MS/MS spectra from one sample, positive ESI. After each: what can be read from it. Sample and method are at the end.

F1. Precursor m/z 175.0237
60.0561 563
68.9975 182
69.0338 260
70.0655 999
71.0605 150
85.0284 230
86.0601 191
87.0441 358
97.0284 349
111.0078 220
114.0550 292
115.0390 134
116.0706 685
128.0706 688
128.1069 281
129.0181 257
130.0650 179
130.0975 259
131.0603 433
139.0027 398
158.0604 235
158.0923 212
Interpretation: Precursor loses 2 H2O to 139.0027, CH2O2 to 129.0181, CH2O2 + H2O to 111.0078. Small ions: 129.0181 C5H5O4+, 115.0390 C5H7O3+, 111.0078 C5H3O3+, 97.0284 C5H5O2+, 87.0441 C4H7O2+, 85.0284 C4H5O2+, 69.0338 C4H5O+. No confident formula. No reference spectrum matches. tR 26 s.

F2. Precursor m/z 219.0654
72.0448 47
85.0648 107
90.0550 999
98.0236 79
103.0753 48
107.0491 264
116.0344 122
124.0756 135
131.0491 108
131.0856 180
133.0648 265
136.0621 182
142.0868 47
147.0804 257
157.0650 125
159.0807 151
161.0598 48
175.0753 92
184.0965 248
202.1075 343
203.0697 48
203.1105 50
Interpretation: Precursor loses C3H2O3 to 133.0648. Small ions: 131.0856 C10H11+, 107.0491 C7H7O+, 98.0236 C4H4NO2+, 90.0550 C3H8NO2+. No confident formula. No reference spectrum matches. tR 39 s.

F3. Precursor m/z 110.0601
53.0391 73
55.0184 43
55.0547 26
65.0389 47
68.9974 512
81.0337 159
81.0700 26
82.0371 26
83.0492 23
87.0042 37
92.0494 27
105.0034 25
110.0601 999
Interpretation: Ion formula C6H8NO+; adduct and structure open. tR 41 s.

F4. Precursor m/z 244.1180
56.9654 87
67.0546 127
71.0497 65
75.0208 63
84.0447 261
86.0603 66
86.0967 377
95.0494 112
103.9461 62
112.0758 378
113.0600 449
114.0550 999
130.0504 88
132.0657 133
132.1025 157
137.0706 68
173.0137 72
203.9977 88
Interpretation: C11H18NO5+; most likely C11H17NO5 as [M+H]+. No structure assigned. tR 42 s.
Peak formulas, by exact mass: 67.0546 C5H7+; 71.0497 C4H7O+; 84.0447 C4H6NO+; 86.0603 C4H8NO+; 86.0967 C5H12N+; 95.0494 C6H7O+; 112.0758 C6H10NO+; 113.0600 C6H9O2+; 114.0550 C5H8NO2+; 130.0504 C5H8NO3+; 132.0657 C5H10NO3+; 132.1025 C6H14NO2+

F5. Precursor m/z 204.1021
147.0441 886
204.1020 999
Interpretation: Ion formula probably C12H14NO2+. tR 68 s.
Peak formulas, by exact mass: 147.0441 C9H7O2+; 204.1020 C12H14NO2+ precursor

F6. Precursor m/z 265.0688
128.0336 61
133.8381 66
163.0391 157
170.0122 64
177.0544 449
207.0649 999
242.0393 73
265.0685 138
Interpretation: C11H14NaO6+; most likely C11H14O6 as [M+Na]+. No structure assigned. This ion alone may not settle the call. tR 76 s.
Peak formulas, by exact mass: 163.0391 C9H7O3+; 177.0544 C10H9O3+; 207.0649 C11H11O4+; 265.0685 C11H14NaO6+ precursor

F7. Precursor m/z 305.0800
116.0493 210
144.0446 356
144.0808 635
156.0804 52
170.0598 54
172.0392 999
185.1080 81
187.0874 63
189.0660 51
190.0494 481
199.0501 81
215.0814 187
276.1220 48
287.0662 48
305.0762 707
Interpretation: Formula candidates: C11H17N2O6S+ (72% of fragment height). Top candidate: [M+H]+ of C11H16N2O6S. Under C11H17N2O6S+: fragments: 199.0501 C11H7N2O2+, 190.0494 C10H8NO3+, 189.0660 C10H9N2O2+, 172.0392 C10H6NO2+, 156.0804 C11H10N+, 144.0808 C10H10N+, 144.0446 C9H6NO+, 116.0493 C8H6N+. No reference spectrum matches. tR 87 s.

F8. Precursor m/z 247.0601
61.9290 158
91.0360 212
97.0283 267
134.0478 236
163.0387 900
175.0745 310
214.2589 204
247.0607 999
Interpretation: Ion formula probably C13H11O5+. tR 88 s.
Possible structures for C13H10O5 [M+H]+ (probability): methyl (E)-3-(2-oxochromen-7-yl)oxyprop-2-enoate, COC(=O)C=COc1ccc2ccc(=O)oc2c1 0.04; hispidin, O=c1cc(O)cc(C=Cc2ccc(O)c(O)c2)o1 0.04; methyl 6-acetyl-2-oxochromene-4-carboxylate, COC(=O)c1cc(=O)oc2ccc(C(C)=O)cc12 0.03; other 0.89
Peak formulas, by exact mass: 97.0283 C5H5O2+; 163.0387 C9H7O3+; 175.0745 C11H11O2+; 247.0607 C13H11O5+ precursor

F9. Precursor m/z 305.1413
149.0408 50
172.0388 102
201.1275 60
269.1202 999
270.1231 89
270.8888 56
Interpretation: Precursor loses 2 H2O to 269.1202. Formula candidates: C14H25O5S+ (54% of fragment height). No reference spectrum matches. tR 109 s.

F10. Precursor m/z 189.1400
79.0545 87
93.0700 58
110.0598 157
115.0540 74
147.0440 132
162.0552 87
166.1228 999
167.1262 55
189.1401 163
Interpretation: Small ions: 115.0540 C9H7+, 93.0700 C7H9+, 79.0545 C6H7+. No confident formula. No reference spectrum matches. tR 109 s.

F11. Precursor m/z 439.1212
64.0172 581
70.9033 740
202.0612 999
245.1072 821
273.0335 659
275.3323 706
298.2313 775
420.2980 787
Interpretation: Ion formula probably C18H24NaO11+. This ion alone may not settle the call. tR 131 s.

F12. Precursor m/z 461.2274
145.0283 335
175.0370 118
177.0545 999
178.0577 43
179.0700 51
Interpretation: Ion formula probably C24H33N2O7+. This ion alone may not settle the call. tR 145 s.
Peak formulas, by exact mass: 145.0283 C9H5O2+; 177.0545 C10H9O3+; 179.0700 C10H11O3+

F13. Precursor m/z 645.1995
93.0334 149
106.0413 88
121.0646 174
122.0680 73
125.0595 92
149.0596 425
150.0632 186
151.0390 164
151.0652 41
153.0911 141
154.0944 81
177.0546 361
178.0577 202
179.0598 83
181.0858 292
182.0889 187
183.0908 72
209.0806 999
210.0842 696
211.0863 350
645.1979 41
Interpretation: Ion formula probably C28H37O17+. This ion alone may not settle the call. tR 147 s.
Peak formulas, by exact mass: 93.0334 C6H5O+; 121.0646 C8H9O+; 125.0595 C7H9O2+; 149.0596 C9H9O2+; 151.0390 C8H7O3+; 153.0911 C9H13O2+; 177.0546 C10H9O3+; 181.0858 C10H13O3+; 209.0806 C11H13O4+; 645.1979 C28H37O17+ precursor

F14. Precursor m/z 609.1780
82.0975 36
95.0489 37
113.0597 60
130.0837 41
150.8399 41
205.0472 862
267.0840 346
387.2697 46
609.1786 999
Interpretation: Ion formula probably C26H34NaO15+. tR 151 s.
Peak formulas, by exact mass: 95.0489 C6H7O+; 113.0597 C6H9O2+; 205.0472 C9H10NaO4+; 267.0840 C11H16NaO6+; 609.1786 C26H34NaO15+ precursor

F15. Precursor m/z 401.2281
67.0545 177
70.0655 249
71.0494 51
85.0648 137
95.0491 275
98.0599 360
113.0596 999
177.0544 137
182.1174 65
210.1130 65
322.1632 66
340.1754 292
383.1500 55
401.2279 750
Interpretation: Formula candidates: C19H33N2O7+ (85% of fragment height). Top candidate: [M+H]+ of C19H32N2O7. Under C19H33N2O7+: fragments: 340.1754 C17H26NO6+, 210.1130 C11H16NO3+, 182.1174 C10H16NO2+, 177.0544 C10H9O3+, 113.0596 C6H9O2+, 98.0599 C5H8NO+, 95.0491 C6H7O+, 85.0648 C5H9O+, 71.0494 C4H7O+, 70.0655 C4H8N+, 67.0545 C5H7+. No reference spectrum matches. tR 152 s.

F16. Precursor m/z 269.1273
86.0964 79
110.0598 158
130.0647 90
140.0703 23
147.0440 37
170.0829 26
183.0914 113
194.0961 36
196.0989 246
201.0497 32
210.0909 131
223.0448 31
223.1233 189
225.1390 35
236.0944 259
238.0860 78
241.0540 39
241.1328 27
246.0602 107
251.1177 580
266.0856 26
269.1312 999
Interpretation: Precursor loses H2O to 251.1177, CH5N to 238.0860. Formula candidates: C16H17N2O2+ (80% of fragment height). Top candidate: [M+H]+ of C16H16N2O2. Under C16H17N2O2+: main product ions: 251.1177 C16H15N2O+, 241.1328 C15H17N2O+, 238.0860 C15H12NO2+, 225.1390 C15H17N2+, 223.1233 C15H15N2+, 210.0909 C14H12NO+, 194.0961 C14H12N+, 183.0914 C12H11N2+, 147.0440 C9H7O2+, 140.0703 C7H10NO2+, 130.0647 C9H8N+, 110.0598 C6H8NO+. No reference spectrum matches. tR 157 s.

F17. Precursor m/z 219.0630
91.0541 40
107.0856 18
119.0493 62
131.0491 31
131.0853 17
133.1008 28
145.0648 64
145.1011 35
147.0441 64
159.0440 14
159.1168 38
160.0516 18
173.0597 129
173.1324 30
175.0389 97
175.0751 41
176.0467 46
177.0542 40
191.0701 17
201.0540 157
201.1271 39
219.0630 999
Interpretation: Small ions: 131.0853 C10H11+, 107.0856 C8H11+, 91.0541 C7H7+. Commonly read as 91.0541 (benzyl or tropylium), though other structures fit. No confident formula. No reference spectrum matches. tR 157 s.

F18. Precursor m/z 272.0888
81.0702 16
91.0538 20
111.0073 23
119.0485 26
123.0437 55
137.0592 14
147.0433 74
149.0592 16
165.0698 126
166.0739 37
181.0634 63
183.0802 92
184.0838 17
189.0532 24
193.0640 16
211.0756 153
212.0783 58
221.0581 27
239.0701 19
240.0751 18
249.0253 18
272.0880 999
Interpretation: Small ions: 123.0437 C7H7O2+, 111.0073 C5H3O3+, 91.0538 C7H7+, 81.0702 C6H9+. No confident formula. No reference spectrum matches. tR 158 s.

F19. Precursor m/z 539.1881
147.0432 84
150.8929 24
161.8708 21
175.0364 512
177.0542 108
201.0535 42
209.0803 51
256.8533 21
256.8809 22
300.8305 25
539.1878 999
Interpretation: No confident formula. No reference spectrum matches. tR 159 s.

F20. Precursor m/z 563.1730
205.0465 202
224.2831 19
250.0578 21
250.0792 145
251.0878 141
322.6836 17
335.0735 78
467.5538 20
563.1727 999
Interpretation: C25H32NaO13+; most likely C25H32O13 as [M+Na]+. No structure assigned. tR 162 s.

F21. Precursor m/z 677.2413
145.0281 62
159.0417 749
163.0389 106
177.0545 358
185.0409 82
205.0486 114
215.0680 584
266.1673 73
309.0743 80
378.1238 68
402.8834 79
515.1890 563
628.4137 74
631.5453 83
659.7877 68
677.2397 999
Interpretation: C31H42NaO15+; most likely C31H42O15 as [M+Na]+. No structure assigned. This ion alone may not settle the call. tR 163 s.
Peak formulas, by exact mass: 145.0281 C9H5O2+; 159.0417 C8H8NaO2+; 163.0389 C9H7O3+; 177.0545 C10H9O3+; 205.0486 C11H9O4+; 215.0680 C11H12NaO3+; 309.0743 C16H14NaO5+; 515.1890 C25H32NaO10+; 677.2397 C31H42NaO15+ precursor

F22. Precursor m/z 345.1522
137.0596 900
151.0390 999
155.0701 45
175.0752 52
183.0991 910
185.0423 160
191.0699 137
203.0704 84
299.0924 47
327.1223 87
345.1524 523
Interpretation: Ion formula probably C14H26NaO8+. This scan alone may not settle the call. tR 164 s.
Peak formulas, by exact mass: 137.0596 C8H9O2+; 151.0390 C8H7O3+; 155.0701 C8H11O3+; 175.0752 C11H11O2+; 183.0991 C8H16NaO3+; 185.0423 C6H10NaO5+; 191.0699 C11H11O3+; 203.0704 C12H11O3+; 345.1524 C14H26NaO8+ precursor

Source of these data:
Source given for the study: C57BL/6N
Mass spectrometer: Q Exactive
Sample: method: C18 reverse phase, positive mode, Q Exactive; material: rodent bedding; time: necropsy; extract: methanol-water (1:1); latitude and longitude as deposited: 42.06 N, 87.67 W
Dataset: ONR Primary - Stool
Repository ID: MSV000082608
